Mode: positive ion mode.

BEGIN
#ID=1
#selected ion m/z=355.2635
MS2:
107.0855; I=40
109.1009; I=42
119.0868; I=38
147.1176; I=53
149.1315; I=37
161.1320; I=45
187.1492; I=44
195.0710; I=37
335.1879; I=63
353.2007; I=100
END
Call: Ion formula probably C24H35O2+. It comes off at 5.6 min.

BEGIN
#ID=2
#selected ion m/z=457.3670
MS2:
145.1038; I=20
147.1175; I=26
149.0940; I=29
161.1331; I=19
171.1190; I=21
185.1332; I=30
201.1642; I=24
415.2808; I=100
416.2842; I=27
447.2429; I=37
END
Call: The ion is C30H49O3+. Some main peaks are unassigned, so the spectrum may be mixed. It comes off at 6.1 min.

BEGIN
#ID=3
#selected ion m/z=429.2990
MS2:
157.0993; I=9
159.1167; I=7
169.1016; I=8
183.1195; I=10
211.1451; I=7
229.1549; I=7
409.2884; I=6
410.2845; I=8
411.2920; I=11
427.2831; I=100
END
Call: Ion formula probably C27H41O4+. It comes off at 6.4 min.

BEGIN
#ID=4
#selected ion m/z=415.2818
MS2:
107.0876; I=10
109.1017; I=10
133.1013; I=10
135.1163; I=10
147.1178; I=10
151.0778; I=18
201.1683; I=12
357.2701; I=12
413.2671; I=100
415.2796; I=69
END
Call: Ion formula probably C24H40NaO4+. It comes off at 6.2 min.

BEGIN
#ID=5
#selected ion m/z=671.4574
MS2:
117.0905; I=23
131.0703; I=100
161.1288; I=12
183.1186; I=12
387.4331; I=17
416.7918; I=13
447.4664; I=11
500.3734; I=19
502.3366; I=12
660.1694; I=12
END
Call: Ion formula probably C33H67O13+. A better scan would help confirm this. It comes off at 6.0 min.

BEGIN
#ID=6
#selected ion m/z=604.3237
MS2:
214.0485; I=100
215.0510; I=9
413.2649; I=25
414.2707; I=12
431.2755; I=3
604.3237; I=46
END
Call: Ion formula probably C34H47NNaO7+. It comes off at 6.2 min.
Assigned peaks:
413.2649 C24H38NaO4+
604.3237 C34H47NNaO7+ precursor
Possible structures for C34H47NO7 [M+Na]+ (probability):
CC(CCC(=O)O)C1CCC2C3C(O)CC4CC(OC(=O)CC5C(=O)Nc6ccccc65)CCC4(C)C3CC(O)C12C (in silico), p=0.23
none of these, p=0.77

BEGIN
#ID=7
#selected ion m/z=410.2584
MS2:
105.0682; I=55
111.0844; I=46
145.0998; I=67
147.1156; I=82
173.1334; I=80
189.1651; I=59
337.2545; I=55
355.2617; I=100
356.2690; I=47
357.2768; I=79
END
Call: Fragments with one fitting formula: 173.1334 C13H17+. Formula: undetermined. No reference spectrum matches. It comes off at 6.1 min.

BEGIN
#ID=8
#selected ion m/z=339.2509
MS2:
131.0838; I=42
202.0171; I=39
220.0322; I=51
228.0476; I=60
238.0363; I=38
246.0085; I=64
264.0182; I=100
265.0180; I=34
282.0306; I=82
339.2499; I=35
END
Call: Ion formula probably C20H35O4+. A better scan would help confirm this. Some main peaks are unassigned, so the spectrum may be mixed. It comes off at 5.5 min.

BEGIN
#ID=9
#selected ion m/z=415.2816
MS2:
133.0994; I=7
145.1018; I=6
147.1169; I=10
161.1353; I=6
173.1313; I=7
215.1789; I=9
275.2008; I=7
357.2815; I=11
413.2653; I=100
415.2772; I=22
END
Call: The ion is C24H40NaO4+. It comes off at 5.7 min.

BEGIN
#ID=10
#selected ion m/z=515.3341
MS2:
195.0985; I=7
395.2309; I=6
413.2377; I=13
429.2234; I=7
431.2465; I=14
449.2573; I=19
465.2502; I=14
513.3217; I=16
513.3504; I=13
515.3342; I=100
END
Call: Ion formula probably C26H47N2O8+. A better scan would help confirm this. It comes off at 5.4 min.

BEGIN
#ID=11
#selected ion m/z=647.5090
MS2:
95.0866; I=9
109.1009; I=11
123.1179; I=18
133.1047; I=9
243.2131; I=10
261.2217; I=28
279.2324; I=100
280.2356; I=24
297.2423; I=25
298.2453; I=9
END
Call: Ion formula probably C36H71O9+. It comes off at 6.1 min.
Assigned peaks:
95.0866 C7H11+
109.1009 C8H13+
123.1179 C9H15+
243.2131 C18H27+
261.2217 C18H29O+
279.2324 C18H31O2+
297.2423 C18H33O3+

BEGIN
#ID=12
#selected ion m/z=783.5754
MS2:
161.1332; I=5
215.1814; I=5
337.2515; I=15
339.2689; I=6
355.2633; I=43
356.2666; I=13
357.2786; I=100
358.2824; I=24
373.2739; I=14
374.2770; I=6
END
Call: [M+H]+ of C48H78O8; a weak lead is CC(CCC(=O)O)C1CCC2C3C(O)CC4CC(OC(=O)CCC(C)C5CCC6C7C(O)CC8CC(O)CCC8(C)C7CC(O)C56C)CCC4(C)C3CCC12C or something close to it. It comes off at 6.1 min.
Assigned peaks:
161.1332 C12H17+
215.1814 C16H23+
337.2515 C24H33O+
339.2689 C24H35O+
355.2633 C24H35O2+
357.2786 C24H37O2+
373.2739 C24H37O3+
Possible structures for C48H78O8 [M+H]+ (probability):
CC(CCC(=O)O)C1CCC2C3C(O)CC4CC(OC(=O)CCC(C)C5CCC6C7C(O)CC8CC(O)CCC8(C)C7CC(O)C56C)CCC4(C)C3CCC12C, p=0.38
CC(CCC(=O)OC1CCC2(C)C(C1)CC(O)C1C2CC(O)C2(C)C(C(C)CCC(=O)O)CCC12)C1CCC2C3CCC4CC(O)CCC4(C)C3CC(O)C12C, p=0.10
CC(CCC(=O)OC1CCC2(C)C(C1)CC(O)C1C2CC(O)C2(C)C(C(C)CCC(=O)O)CCC12)C1CCC2C3C(O)CC4CC(O)CCC4(C)C3CCC12C, p=0.07
none of these, p=0.45

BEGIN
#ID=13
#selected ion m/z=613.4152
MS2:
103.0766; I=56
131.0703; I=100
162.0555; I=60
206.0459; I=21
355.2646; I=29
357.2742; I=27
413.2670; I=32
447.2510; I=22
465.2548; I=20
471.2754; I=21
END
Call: Fragments with one fitting formula: 103.0766 C5H11O2+. Formula: undetermined. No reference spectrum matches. It comes off at 5.7 min.

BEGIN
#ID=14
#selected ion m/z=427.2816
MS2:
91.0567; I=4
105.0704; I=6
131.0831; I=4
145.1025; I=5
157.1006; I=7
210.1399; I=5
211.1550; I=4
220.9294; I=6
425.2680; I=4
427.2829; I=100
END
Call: The ion is C25H40NaO4+. This ion alone may not settle the call. It comes off at 6.4 min.

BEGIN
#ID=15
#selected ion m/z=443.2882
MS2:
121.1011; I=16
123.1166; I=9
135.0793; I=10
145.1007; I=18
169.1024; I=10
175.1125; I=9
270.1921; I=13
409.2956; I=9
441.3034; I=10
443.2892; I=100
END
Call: Ion formula probably C24H40N2NaO4+. A better scan would help confirm this. It comes off at 5.8 min.
Assigned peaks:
121.1011 C9H13+
123.1166 C9H15+
135.0793 C7H12NaO+
145.1007 C11H13+
169.1024 C13H13+
175.1125 C12H15O+
443.2892 C24H40N2NaO4+ precursor

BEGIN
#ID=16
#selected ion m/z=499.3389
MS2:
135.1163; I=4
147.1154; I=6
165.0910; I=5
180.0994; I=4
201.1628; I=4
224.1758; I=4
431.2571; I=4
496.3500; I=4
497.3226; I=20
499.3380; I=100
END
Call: Ion formula probably C24H52O8P+. This spectrum alone may not be enough to confirm it. It comes off at 5.6 min.

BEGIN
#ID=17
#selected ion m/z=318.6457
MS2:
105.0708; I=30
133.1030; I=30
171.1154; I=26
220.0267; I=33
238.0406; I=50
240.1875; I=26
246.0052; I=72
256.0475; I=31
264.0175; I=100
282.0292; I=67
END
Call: Fragments with one fitting formula: 105.0708 C8H9+. Formula: undetermined. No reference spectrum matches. It comes off at 5.9 min.

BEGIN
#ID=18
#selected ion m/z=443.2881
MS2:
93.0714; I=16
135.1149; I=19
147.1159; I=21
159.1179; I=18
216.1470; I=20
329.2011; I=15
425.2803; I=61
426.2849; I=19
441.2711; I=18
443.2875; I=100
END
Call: Precursor loses H2O to 425.2803. Fragments with one fitting formula: 159.1179 C12H15+. Tentative formulas, best first: C19H44N2O7P+ (score 0.26, explains 68%). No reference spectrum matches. It comes off at 6.4 min.

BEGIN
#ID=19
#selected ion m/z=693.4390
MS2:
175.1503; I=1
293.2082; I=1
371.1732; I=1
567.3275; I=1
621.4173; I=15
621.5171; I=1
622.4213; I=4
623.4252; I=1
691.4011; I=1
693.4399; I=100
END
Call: Ion formula probably C33H66NaO13+. It comes off at 5.9 min.
Assigned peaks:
293.2082 C16H30NaO3+
371.1732 C18H27O8+
693.4399 C33H66NaO13+ precursor
Possible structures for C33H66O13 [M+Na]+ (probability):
CC(O)COC(C)COC(C)COC(C)COC(C)COC(C)COC(C)COC(C)COC(C)COC(C)COCCC(=O)O, p=0.49
none of these, p=0.51

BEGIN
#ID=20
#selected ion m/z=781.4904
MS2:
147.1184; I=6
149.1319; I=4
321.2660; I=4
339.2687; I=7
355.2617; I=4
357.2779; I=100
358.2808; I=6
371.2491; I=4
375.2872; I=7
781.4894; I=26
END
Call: Ion formula probably C46H69O10+. It comes off at 6.0 min.
Assigned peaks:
147.1184 C11H15+
149.1319 C11H17+
339.2687 C24H35O+
355.2617 C24H35O2+
357.2779 C24H37O2+
375.2872 C24H39O3+
781.4894 C46H69O10+ precursor

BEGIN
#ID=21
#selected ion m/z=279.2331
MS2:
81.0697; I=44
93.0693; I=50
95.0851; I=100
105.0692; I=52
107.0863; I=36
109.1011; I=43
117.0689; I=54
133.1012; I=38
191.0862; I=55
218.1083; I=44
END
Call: The ion is C18H31O2+. It comes off at 5.6 min.

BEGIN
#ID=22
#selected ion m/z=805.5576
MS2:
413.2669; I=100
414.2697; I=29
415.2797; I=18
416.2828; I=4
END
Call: [M+Na]+ of C48H78O8; a weak lead is CC(CCC(=O)O)C1CCC2C3C(O)CC4CC(OC(=O)CCC(C)C5CCC6C7C(O)CC8CC(O)CCC8(C)C7CC(O)C56C)CCC4(C)C3CCC12C or something close to it. This ion alone may not settle the call. It comes off at 6.1 min.
Assigned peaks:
415.2797 C24H40NaO4+

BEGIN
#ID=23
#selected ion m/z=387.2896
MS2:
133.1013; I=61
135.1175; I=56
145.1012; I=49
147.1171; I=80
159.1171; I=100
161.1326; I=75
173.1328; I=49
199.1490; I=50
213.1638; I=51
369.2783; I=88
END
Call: Likely COC(=O)CCC(C)C1CCC2C3C(O)C(O)C4CC(O)CCC4(C)C3CCC12C or a close isomer (C25H42O5, [M+H-2H2O]+). It comes off at 5.6 min.
Assigned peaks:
133.1013 C10H13+
135.1175 C10H15+
145.1012 C11H13+
147.1171 C11H15+
159.1171 C12H15+
161.1326 C12H17+
173.1328 C13H17+
199.1490 C15H19+
213.1638 C16H21+
369.2783 C25H37O2+
Possible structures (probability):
COC(=O)CCC(C)C1CCC2C3C(O)C(O)C4CC(O)CCC4(C)C3CCC12C as [M+H-2H2O]+, p=0.23
COC(=O)CCC(C)C1CCC2C3C(O)CC4(O)CC(O)CCC4(C)C3CCC12C as [M+H-2H2O]+, p=0.08
COC(=O)CCC(C)C1CCC2C3CC(=O)C4CC(O)CCC4(C)C3CCC12C as [M+H-H2O]+, p=0.04
none of these, p=0.65

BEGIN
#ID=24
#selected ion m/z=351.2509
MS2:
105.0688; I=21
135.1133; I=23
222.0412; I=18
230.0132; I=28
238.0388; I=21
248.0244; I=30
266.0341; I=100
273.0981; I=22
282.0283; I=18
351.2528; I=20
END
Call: Formula: undetermined. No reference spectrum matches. It comes off at 5.9 min.

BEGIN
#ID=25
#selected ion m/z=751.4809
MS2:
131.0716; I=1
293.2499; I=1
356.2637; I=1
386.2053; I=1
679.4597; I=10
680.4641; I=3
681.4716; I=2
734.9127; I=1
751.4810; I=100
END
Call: Ion formula probably C36H72NaO14+. This ion alone may not settle the call. It comes off at 6.2 min.
Assigned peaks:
131.0716 C6H11O3+
293.2499 C19H33O2+
751.4810 C36H72NaO14+ precursor

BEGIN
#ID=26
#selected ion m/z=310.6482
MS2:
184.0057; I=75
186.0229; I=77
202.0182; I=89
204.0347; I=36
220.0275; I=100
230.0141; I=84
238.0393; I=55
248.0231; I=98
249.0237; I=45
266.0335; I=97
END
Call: Formula: undetermined. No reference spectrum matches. It comes off at 6.2 min.

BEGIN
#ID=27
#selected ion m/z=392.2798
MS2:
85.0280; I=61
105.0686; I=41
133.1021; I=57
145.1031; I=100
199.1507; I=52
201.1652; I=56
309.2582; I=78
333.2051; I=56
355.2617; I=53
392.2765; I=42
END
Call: Ion formula probably C23H38NO4+. It comes off at 5.9 min.

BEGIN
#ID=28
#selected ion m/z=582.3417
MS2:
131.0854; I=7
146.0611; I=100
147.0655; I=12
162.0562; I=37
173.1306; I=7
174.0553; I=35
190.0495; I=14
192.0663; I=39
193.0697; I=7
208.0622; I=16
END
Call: Ion formula probably C34H48NO7+. A better scan would help confirm this. It comes off at 5.9 min.
Assigned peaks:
131.0854 C10H11+
146.0611 C9H8NO+
162.0562 C9H8NO2+
174.0553 C10H8NO2+
190.0495 C10H8NO3+
192.0663 C10H10NO3+
208.0622 C10H10NO4+

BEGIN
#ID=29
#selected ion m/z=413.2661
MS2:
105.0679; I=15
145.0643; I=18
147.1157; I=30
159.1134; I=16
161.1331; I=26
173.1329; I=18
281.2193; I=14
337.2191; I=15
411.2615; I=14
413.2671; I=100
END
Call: Ion formula probably C24H38NaO4+. It comes off at 6.3 min.

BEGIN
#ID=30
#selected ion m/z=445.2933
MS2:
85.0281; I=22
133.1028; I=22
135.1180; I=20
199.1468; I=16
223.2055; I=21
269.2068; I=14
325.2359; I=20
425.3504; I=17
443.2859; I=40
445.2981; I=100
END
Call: Fragments with one fitting formula: 135.1180 C10H15+. Formula: undetermined. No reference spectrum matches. It comes off at 5.9 min.

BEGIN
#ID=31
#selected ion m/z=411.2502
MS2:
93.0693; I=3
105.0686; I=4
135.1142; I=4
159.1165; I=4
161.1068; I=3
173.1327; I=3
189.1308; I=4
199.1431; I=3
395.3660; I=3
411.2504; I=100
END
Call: Ion formula probably C24H36NaO4+. It comes off at 5.8 min.

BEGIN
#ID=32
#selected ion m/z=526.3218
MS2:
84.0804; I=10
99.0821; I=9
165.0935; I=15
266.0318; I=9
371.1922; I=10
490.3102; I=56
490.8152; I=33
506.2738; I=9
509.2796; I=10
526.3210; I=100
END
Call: Ion formula probably C28H48NO6S+. This spectrum alone may not be enough to confirm it. It comes off at 6.5 min.

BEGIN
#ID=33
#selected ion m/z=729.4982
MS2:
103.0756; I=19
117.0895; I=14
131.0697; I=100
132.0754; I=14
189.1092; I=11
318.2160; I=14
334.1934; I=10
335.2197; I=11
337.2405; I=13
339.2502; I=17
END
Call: Ion formula probably C36H73O14+. It comes off at 6.3 min.
Assigned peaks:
103.0756 C5H11O2+
131.0697 C6H11O3+
335.2197 C20H31O4+
337.2405 C20H33O4+

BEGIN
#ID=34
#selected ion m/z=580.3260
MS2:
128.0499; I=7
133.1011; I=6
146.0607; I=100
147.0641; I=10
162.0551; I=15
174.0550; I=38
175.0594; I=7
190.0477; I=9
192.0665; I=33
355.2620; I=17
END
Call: Fragments with one fitting formula: 133.1011 C10H13+, 128.0499 C9H6N+. Formula: undetermined. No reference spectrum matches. It comes off at 5.9 min.

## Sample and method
Source: Mus musculus
Instrument: maXis
Treatment: drinking water only (control)
Treatment stage: Post-treatment
Method: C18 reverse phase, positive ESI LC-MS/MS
Material: feces
Time: day after treatment: d12
Tags: Metabolomics
